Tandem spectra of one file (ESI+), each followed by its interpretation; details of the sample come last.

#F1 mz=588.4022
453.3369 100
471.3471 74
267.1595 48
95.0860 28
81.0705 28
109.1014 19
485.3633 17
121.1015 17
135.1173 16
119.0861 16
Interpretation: Low-mass fragments fit 135.1173 C10H15+, 121.1015 C9H13+, 119.0861 C9H11+, 109.1014 C8H13+, 95.0860 C7H11+, 81.0705 C6H9+. It comes off at 11.6 min.

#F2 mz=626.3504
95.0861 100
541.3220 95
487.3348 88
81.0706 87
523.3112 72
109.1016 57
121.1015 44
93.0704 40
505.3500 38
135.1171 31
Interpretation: Low-mass fragments fit 135.1171 C10H15+, 121.1015 C9H13+, 109.1016 C8H13+, 95.0861 C7H11+, 93.0704 C7H9+, 81.0706 C6H9+. It comes off at 12.3 min.

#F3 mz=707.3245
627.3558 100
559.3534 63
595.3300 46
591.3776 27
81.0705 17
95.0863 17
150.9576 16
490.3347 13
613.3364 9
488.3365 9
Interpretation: Low-mass fragments fit 95.0863 C7H11+, 81.0705 C6H9+. It comes off at 12.1 min.

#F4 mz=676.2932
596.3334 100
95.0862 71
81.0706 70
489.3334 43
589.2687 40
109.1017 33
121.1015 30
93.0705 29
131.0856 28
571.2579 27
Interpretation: Low-mass fragments fit 131.0856 C10H11+, 121.1015 C9H13+, 109.1017 C8H13+, 95.0862 C7H11+, 93.0705 C7H9+, 81.0706 C6H9+. It comes off at 12.5 min.

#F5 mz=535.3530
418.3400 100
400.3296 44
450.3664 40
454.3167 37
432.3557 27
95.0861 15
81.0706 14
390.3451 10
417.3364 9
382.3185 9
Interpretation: Low-mass fragments fit 95.0861 C7H11+, 81.0706 C6H9+. It comes off at 12.0 min.

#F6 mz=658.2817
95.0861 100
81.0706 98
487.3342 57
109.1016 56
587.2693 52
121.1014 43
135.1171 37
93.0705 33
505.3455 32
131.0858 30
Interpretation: Low-mass fragments fit 135.1171 C10H15+, 131.0858 C10H11+, 121.1014 C9H13+, 109.1016 C8H13+, 95.0861 C7H11+, 93.0705 C7H9+, 81.0706 C6H9+. It comes off at 11.7 min.

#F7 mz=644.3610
541.3218 100 C21H45N6O10+
523.3108 88 C21H43N6O9+
577.2980 45
487.3349 44
93.0705 43 C7H9+
451.3576 39
505.3502 37
121.1015 35 C9H13+
95.0860 28 C7H11+
131.0858 28 C10H11+
Interpretation: Ion formula probably C28H50N7O10+. This spectrum alone may not be enough to confirm it. Estimated probability 0.59. It comes off at 11.6 min.

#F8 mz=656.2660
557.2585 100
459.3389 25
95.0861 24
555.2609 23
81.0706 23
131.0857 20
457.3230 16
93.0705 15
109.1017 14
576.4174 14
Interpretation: Low-mass fragments fit 131.0857 C10H11+, 109.1017 C8H13+, 95.0861 C7H11+, 93.0705 C7H9+, 81.0706 C6H9+. It comes off at 12.0 min.

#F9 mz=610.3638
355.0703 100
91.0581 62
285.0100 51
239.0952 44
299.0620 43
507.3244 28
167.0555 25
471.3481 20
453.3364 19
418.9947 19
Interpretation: No annotation. It comes off at 11.4 min.

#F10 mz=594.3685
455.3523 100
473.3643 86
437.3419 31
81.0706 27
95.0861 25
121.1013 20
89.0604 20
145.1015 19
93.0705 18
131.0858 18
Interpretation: Ion formula probably C26H58NO11S+. What was isolated is the M+2 isotope of that ion. Estimated probability 0.60. It comes off at 11.5 min.

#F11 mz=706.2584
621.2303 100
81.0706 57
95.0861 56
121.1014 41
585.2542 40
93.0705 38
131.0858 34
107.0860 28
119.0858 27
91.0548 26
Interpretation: Low-mass fragments fit 131.0858 C10H11+, 121.1014 C9H13+, 119.0858 C9H11+, 107.0860 C8H11+, 95.0861 C7H11+, 93.0705 C7H9+, 91.0548 C7H7+, 81.0706 C6H9+. Commonly read as 91.0548 (benzyl or tropylium), though other structures fit. It comes off at 12.2 min.

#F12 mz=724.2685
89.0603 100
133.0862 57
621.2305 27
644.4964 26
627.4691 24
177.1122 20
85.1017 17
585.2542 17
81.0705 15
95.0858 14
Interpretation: Low-mass fragments fit 95.0858 C7H11+, 89.0603 C4H9O2+, 85.1017 C6H13+, 81.0705 C6H9+. Commonly read as 89.0603 (polyethylene glycol unit), though other structures fit. It comes off at 11.6 min.

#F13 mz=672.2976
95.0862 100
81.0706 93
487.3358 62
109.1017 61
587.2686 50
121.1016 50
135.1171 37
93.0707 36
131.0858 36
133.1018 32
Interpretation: Low-mass fragments fit 135.1171 C10H15+, 131.0858 C10H11+, 121.1016 C9H13+, 109.1017 C8H13+, 95.0862 C7H11+, 93.0707 C7H9+, 81.0706 C6H9+. It comes off at 11.9 min.

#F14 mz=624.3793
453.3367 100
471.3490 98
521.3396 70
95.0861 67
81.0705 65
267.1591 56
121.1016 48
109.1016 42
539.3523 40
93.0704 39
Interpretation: Low-mass fragments fit 121.1016 C9H13+, 109.1016 C8H13+, 95.0861 C7H11+, 93.0704 C7H9+, 81.0705 C6H9+. Formula candidates: C39H50N3O4+ (score 0.23, explains 96%). It comes off at 11.7 min.

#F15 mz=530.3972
445.3682 100
95.0861 49 C7H11+
81.0706 38 C6H9+
427.3575 28 C29H47O2+
109.1016 25 C8H13+
121.1014 25 C9H13+
453.3505 25 C27H50O3P+
417.3735 25 C28H49O2+
399.3625 21 C28H47O+
135.1172 19 C10H15+
Interpretation: Ion formula probably C29H57NO5P+. Estimated probability 0.54. It comes off at 11.9 min.

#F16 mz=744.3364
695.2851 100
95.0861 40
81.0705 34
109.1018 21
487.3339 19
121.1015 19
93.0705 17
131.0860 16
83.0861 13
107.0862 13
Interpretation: Low-mass fragments fit 131.0860 C10H11+, 121.1015 C9H13+, 109.1018 C8H13+, 107.0862 C8H11+, 95.0861 C7H11+, 93.0705 C7H9+, 83.0861 C6H11+, 81.0705 C6H9+. It comes off at 12.2 min.

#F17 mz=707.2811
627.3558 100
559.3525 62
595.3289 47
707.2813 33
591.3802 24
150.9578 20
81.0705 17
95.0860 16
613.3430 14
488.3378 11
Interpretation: Low-mass fragments fit 95.0860 C7H11+, 81.0705 C6H9+. It comes off at 12.1 min.

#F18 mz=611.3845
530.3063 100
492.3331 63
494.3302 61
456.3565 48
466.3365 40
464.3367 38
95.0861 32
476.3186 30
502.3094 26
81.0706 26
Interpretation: Low-mass fragments fit 95.0861 C7H11+, 81.0706 C6H9+. It comes off at 12.3 min.

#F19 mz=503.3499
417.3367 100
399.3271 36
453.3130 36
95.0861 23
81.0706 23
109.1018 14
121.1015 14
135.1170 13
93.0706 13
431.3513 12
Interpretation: Low-mass fragments fit 135.1170 C10H15+, 121.1015 C9H13+, 109.1018 C8H13+, 95.0861 C7H11+, 93.0706 C7H9+, 81.0706 C6H9+. It comes off at 11.4 min.

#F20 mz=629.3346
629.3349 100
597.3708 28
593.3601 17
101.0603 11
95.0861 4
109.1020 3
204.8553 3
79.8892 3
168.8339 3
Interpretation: Precursor loses HCl to 593.3601. Low-mass fragments fit 109.1020 C8H13+, 101.0603 C5H9O2+, 95.0861 C7H11+. It comes off at 11.7 min.

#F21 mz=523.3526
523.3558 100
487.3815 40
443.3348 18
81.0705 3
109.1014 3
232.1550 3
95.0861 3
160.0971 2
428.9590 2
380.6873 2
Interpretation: Low-mass fragments fit 160.0971 C7H14NO3+, 109.1014 C8H13+, 95.0861 C7H11+, 81.0705 C6H9+. It comes off at 11.8 min.

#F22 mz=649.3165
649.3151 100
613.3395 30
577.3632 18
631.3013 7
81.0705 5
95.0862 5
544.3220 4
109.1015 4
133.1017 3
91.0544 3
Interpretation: Low-mass fragments fit 109.1015 C8H13+, 95.0862 C7H11+, 91.0544 C7H7+, 81.0705 C6H9+. It comes off at 11.7 min.

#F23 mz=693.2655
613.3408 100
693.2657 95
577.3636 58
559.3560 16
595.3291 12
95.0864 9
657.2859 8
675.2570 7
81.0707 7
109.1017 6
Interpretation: Low-mass fragments fit 109.1017 C8H13+. It comes off at 11.8 min.

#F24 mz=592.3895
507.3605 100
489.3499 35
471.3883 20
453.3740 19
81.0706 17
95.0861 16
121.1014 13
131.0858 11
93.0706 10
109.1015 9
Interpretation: Low-mass fragments fit 131.0858 C10H11+, 121.1014 C9H13+, 109.1015 C8H13+, 95.0861 C7H11+, 93.0706 C7H9+, 81.0706 C6H9+. It comes off at 12.3 min.

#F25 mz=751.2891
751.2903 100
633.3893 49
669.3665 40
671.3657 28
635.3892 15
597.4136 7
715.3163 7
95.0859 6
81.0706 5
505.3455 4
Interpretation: Precursor loses HCl to 715.3163. Low-mass fragments fit 95.0859 C7H11+, 81.0706 C6H9+. It comes off at 12.1 min.

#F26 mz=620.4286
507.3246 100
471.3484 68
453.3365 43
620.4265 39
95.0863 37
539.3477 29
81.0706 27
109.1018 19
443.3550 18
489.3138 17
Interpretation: Formula candidates: C32H63NO8P+ (score 0.69, explains 94%). Top candidate: [M+H]+ of C32H62NO8P. If C32H63NO8P+: assigned ions: 507.3246 C29H48O5P+, 489.3138 C29H46O4P+, 471.3484 C30H47O4+, 453.3365 C23H50O6P+, 443.3550 C29H47O3+, 109.1018 C8H13+, 95.0863 C7H11+, 81.0706 C6H9+. It comes off at 11.7 min.

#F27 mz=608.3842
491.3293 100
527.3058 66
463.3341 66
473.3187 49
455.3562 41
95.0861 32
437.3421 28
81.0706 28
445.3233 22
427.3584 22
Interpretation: Low-mass fragments fit 95.0861 C7H11+, 81.0706 C6H9+. It comes off at 12.3 min.

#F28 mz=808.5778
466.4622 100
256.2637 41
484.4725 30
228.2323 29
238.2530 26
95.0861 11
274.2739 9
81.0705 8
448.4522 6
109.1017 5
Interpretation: Composition C42H82NO13+; not identified further. It comes off at 11.7 min.

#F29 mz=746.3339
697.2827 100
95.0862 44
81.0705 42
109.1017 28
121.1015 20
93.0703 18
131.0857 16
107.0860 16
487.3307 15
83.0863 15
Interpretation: Low-mass fragments fit 131.0857 C10H11+, 121.1015 C9H13+, 109.1017 C8H13+, 107.0860 C8H11+, 95.0862 C7H11+, 93.0703 C7H9+, 83.0863 C6H11+, 81.0705 C6H9+. Formula candidates: C45H48NO9+ (score 0.15, explains 92%). It comes off at 12.1 min.

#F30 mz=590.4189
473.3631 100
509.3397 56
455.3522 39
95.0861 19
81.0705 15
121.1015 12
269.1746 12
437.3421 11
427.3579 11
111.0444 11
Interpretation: Low-mass fragments fit 121.1015 C9H13+, 111.0444 C6H7O2+, 95.0861 C7H11+, 81.0705 C6H9+. It comes off at 11.6 min.

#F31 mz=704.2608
95.0861 100 C7H11+
81.0706 100 C6H9+
150.9578 86
487.3342 69
148.9598 59
109.1017 55 C8H13+
121.1015 45 C9H13+
107.0859 37 C8H11+
135.1171 37 C10H15+
131.0859 36 C10H11+
Interpretation: Ion formula probably C27H46NO20+. Estimated probability 0.54. It comes off at 12.2 min.

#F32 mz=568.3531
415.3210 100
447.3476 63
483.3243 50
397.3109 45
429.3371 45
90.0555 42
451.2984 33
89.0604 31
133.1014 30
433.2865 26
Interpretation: Low-mass fragments fit 90.0555 C3H8NO2+, 89.0604 C4H9O2+. Commonly read as 89.0604 (polyethylene glycol unit), though other structures fit. It comes off at 11.7 min.

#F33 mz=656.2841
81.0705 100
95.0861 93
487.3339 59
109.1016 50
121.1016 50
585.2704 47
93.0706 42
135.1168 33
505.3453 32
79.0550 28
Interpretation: Low-mass fragments fit 121.1016 C9H13+, 109.1016 C8H13+, 95.0861 C7H11+, 93.0706 C7H9+, 81.0705 C6H9+. It comes off at 11.8 min.

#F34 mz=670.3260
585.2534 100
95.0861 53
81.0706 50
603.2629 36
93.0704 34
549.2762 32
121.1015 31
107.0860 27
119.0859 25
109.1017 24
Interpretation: Low-mass fragments fit 121.1015 C9H13+, 119.0859 C9H11+, 109.1017 C8H13+, 107.0860 C8H11+, 95.0861 C7H11+, 93.0704 C7H9+, 81.0706 C6H9+. It comes off at 11.6 min.

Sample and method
Source given for the study: environmental samples
Instrument: Q Exactive
Preparation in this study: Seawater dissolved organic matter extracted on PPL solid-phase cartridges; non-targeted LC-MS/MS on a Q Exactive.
Extract: PPL solid-phase extraction
Setting: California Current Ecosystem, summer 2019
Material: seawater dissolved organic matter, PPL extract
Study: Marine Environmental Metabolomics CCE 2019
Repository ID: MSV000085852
